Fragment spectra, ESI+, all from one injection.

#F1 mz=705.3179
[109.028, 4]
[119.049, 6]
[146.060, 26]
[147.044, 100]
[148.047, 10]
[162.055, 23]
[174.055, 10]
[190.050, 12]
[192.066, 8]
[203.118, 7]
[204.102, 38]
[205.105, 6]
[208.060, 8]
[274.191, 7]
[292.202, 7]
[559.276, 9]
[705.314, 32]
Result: Formula candidates: C30H49N4O15+ 0.22. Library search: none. Observed at 148 s.

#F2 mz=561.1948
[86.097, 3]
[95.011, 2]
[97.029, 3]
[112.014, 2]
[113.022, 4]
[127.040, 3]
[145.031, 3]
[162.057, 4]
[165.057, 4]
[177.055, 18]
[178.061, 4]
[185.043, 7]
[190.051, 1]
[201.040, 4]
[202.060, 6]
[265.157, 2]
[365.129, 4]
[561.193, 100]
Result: Small ions: 97.029 C5H5O2+, 86.097 C5H12N+. No confident formula. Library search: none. Observed at 135 s.

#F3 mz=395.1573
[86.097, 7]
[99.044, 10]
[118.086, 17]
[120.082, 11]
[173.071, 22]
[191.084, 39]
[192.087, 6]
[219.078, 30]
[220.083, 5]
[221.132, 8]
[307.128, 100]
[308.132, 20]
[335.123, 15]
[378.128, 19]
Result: Small ions: 118.086 C5H12NO2+, 86.097 C5H12N+. No confident formula. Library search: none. Observed at 112 s.

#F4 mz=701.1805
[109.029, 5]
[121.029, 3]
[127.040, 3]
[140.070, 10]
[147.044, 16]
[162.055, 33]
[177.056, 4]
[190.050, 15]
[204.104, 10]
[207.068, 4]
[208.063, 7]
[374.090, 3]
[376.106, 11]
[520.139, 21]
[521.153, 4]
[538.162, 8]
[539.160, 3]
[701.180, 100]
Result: Formula candidates: C43H24F3N4O3+ 0.26. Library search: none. Observed at 144 s.

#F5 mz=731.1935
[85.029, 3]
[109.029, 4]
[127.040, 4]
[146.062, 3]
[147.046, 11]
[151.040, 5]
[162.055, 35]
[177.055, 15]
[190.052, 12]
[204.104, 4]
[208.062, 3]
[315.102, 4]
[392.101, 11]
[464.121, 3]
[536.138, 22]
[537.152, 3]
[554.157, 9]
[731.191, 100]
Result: Small ions: 109.029 C6H5O2+, 85.029 C4H5O2+. No confident formula. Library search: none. Observed at 153 s.

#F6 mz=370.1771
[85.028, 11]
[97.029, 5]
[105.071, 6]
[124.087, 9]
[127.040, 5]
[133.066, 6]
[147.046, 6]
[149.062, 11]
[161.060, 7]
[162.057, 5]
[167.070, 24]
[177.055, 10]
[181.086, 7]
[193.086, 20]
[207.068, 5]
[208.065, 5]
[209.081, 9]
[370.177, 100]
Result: Small ions: 105.071 C8H9+, 97.029 C5H5O2+, 85.028 C4H5O2+. No confident formula. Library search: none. Observed at 141 s.

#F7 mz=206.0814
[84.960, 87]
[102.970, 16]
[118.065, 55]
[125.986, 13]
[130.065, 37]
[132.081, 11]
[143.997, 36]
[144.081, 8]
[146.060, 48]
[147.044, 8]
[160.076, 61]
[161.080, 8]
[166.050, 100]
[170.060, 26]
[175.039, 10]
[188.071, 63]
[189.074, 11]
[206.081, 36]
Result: [M+H]+ of C11H11NO3, probably Indolelactic acid, O=C(O)C(O)Cc1c[nH]c2ccccc12. Likely class: Indoles and derivatives. Estimated probability 0.81. Observed at 130 s.
Candidates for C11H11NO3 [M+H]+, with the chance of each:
  Indolelactic acid, O=C(O)C(O)Cc1c[nH]c2ccccc12, p=81%
  2-hydroxy-3-(1H-indol-5-yl)propanoic acid, O=C(O)C(O)Cc1ccc2[nH]ccc2c1, p=5%
  other, p=14%
Peak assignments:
  206.081: C11H12NO3+ (precursor)
  188.071: C11H10NO2+
  175.039: C10H7O3+
  170.060: C11H8NO+
  166.050: C8H8NO3+
  160.076: C10H10NO+
  147.044: C9H7O2+
  146.060: C9H8NO+
  144.081: C10H10N+
  132.081: C9H10N+
  130.065: C9H8N+ indolylmethyl (quinolinium)
  118.065: C8H8N+

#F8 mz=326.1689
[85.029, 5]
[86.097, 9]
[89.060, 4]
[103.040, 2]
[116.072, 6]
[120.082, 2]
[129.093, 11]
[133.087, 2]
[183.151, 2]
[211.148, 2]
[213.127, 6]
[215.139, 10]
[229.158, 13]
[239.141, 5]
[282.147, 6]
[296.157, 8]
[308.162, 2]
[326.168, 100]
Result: Ion formula C13H25N3NaO5+; adduct and structure open. This ion alone may not settle the call. Observed at 113 s.

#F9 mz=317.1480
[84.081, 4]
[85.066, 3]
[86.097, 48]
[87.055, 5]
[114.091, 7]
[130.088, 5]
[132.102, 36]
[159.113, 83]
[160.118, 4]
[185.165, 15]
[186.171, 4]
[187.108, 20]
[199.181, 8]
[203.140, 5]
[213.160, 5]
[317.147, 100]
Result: C15H22N2NaO4+; most likely C15H22N2O4 as [M+Na]+. No structure assigned. Likely class: Carboxylic acids and derivatives. This ion alone may not settle the call. Estimated probability 0.90. Observed at 117 s.
Peak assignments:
  317.147: C15H22N2NaO4+ (precursor)
  213.160: C11H21N2O2+
  187.108: C8H15N2O3+
  159.113: C7H15N2O2+
  132.102: C6H14NO2+
  114.091: C6H12NO+
  87.055: C3H7N2O+
  86.097: C5H12N+
  85.066: C5H9O+
  84.081: C5H10N+

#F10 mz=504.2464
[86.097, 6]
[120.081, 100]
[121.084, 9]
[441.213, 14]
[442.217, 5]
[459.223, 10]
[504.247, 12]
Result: C27H35N3NaO5+; most likely C27H35N3O5 as [M+Na]+. No structure assigned. This ion alone may not settle the call. Estimated probability 0.78. Observed at 161 s.
Peak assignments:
  504.247: C27H35N3NaO5+ (precursor)
  459.223: C26H32N2NaO4+
  441.213: C26H30N2NaO3+
  120.081: C8H10N+
  86.097: C5H12N+

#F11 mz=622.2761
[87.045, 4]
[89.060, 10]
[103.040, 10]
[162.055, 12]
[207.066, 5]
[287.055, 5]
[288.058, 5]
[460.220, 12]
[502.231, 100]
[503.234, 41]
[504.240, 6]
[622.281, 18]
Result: C31H41N3NaO9+; most likely C31H41N3O9 as [M+Na]+. No structure assigned. This ion alone may not settle the call. Estimated probability 0.86. Observed at 148 s.
Peak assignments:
  622.281: C31H41N3NaO9+ (precursor)
  460.220: C25H31N3NaO4+
  287.055: C15H11O6+
  207.066: C11H11O4+
  162.055: C9H8NO2+
  103.040: C4H7O3+
  87.045: C4H7O2+

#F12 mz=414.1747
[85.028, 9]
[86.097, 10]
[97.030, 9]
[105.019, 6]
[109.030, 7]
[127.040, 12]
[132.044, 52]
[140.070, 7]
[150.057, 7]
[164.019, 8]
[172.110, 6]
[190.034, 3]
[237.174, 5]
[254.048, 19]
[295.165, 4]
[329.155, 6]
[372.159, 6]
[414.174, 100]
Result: Small ions: 105.019 C3H5O4+, 97.030 C5H5O2+, 86.097 C5H12N+, 85.028 C4H5O2+. No confident formula. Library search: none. Observed at 113 s.

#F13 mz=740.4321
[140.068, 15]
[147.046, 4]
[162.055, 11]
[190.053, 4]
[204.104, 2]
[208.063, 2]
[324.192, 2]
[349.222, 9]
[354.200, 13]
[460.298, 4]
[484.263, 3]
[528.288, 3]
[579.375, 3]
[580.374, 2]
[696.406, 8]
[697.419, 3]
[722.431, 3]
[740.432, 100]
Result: No confident formula. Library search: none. Observed at 143 s.

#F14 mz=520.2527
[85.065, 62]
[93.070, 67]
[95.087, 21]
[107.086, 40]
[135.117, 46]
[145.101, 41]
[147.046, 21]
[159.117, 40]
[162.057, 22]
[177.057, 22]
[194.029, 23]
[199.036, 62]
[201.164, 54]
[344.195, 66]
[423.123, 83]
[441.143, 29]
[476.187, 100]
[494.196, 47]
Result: Small ions: 159.117 C12H15+, 145.101 C11H13+, 135.117 C10H15+, 107.086 C8H11+, 95.087 C7H11+, 93.070 C7H9+. No confident formula. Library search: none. Observed at 152 s.

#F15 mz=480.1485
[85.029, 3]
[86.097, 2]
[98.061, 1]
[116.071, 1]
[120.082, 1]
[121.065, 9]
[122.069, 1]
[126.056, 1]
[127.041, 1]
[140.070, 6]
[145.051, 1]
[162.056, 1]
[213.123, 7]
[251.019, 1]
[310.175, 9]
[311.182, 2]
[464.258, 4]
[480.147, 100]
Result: Small ions: 126.056 C6H8NO2+, 120.082 C8H10N+, 116.071 C5H10NO2+, 98.061 C5H8NO+, 86.097 C5H12N+, 85.029 C4H5O2+. No confident formula. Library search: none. Observed at 109 s.

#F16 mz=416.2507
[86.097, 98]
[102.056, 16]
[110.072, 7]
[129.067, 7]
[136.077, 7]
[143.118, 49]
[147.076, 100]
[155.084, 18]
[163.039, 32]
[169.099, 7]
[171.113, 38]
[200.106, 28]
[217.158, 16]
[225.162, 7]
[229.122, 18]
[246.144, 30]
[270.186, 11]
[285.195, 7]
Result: Small ions: 136.077 C8H10NO+, 102.056 C4H8NO2+, 86.097 C5H12N+. No confident formula. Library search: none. Observed at 107 s.

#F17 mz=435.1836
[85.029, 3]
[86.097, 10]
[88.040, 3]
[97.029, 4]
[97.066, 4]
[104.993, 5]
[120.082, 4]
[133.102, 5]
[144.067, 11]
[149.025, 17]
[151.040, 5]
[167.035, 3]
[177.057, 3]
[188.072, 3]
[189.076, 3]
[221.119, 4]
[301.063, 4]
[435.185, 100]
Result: Small ions: 133.102 C10H13+, 120.082 C8H10N+, 97.066 C6H9O+, 97.029 C5H5O2+, 88.040 C3H6NO2+, 86.097 C5H12N+, 85.029 C4H5O2+. No confident formula. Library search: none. Observed at 106 s.

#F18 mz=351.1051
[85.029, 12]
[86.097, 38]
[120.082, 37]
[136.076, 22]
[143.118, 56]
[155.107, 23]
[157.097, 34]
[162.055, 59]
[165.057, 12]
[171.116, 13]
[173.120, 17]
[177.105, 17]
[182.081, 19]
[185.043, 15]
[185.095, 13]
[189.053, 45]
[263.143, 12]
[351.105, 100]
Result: Mass differences fit C6H10O5 to 189.053. Small ions: 86.097 C5H12N+, 85.029 C4H5O2+. No confident formula. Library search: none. Observed at 112 s.

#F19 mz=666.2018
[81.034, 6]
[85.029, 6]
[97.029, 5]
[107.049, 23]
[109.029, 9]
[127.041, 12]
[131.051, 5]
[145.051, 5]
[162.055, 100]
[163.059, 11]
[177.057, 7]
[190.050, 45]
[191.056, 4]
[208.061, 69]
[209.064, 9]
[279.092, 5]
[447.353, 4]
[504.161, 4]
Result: Small ions: 85.029 C4H5O2+, 81.034 C5H5O+. No confident formula. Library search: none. Observed at 137 s.

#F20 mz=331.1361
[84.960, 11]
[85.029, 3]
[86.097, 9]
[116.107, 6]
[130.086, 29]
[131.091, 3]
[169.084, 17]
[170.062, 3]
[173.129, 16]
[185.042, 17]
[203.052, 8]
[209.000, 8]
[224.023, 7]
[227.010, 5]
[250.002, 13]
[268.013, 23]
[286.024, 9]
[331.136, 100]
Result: Mass differences fit C6H10O5 to 169.084. Small ions: 86.097 C5H12N+, 85.029 C4H5O2+. No confident formula. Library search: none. Observed at 128 s.

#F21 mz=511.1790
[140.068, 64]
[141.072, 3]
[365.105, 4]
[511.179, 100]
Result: Ion formula C22H32NaO12+; adduct and structure open. This ion alone may not settle the call. Observed at 117 s.

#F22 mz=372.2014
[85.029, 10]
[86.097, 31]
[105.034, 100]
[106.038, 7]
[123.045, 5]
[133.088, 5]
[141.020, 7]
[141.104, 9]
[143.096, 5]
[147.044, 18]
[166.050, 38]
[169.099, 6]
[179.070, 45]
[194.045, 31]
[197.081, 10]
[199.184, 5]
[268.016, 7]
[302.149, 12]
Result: Small ions: 86.097 C5H12N+, 85.029 C4H5O2+. No confident formula. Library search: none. Observed at 129 s.

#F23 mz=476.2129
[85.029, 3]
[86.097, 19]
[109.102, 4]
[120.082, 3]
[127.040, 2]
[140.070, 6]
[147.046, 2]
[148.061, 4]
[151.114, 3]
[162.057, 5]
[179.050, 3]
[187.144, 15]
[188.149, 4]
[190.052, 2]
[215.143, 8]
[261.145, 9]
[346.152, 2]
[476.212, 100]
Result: Small ions: 109.102 C8H13+, 86.097 C5H12N+, 85.029 C4H5O2+. No confident formula. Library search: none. Observed at 110 s.

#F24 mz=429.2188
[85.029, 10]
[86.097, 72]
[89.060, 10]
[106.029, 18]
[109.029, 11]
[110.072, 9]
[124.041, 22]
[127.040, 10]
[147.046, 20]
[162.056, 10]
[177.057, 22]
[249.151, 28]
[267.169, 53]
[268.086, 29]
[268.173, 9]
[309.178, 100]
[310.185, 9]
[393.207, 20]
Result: Small ions: 127.040 C6H7O3+, 109.029 C6H5O2+, 89.060 C4H9O2+, 86.097 C5H12N+, 85.029 C4H5O2+. No confident formula. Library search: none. Observed at 137 s.

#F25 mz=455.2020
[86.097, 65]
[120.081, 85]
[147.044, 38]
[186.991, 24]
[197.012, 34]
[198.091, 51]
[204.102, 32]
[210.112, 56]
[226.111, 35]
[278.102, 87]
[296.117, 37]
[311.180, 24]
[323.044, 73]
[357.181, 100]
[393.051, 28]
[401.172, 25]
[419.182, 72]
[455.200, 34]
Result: C21H31N2O9+; most likely C21H30N2O9 as [M+H]+. No structure assigned. This scan alone may not settle the call. Estimated probability 0.84. Observed at 127 s.
Peak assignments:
  455.200: C21H31N2O9+ (precursor)
  419.182: C21H27N2O7+
  401.172: C21H25N2O6+
  357.181: C20H25N2O4+
  278.102: C14H16NO5+
  226.111: C14H14N2O+•
  210.112: C11H16NO3+
  204.102: C12H14NO2+
  198.091: C13H12NO+
  147.044: C9H7O2+
  120.081: C8H10N+
  86.097: C5H12N+

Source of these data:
Organism or sample type: Zea mays
Instrument: Q-Exactive
Preparation in this study: Plant tissue dissected and extracted with methanol; untargeted LC-MS/MS on a Q-Exactive.
Extract: methanol
Treatment: untreated control
Material: corn plant tissue
Study: Corn-Bacillus Interaction V
MassIVE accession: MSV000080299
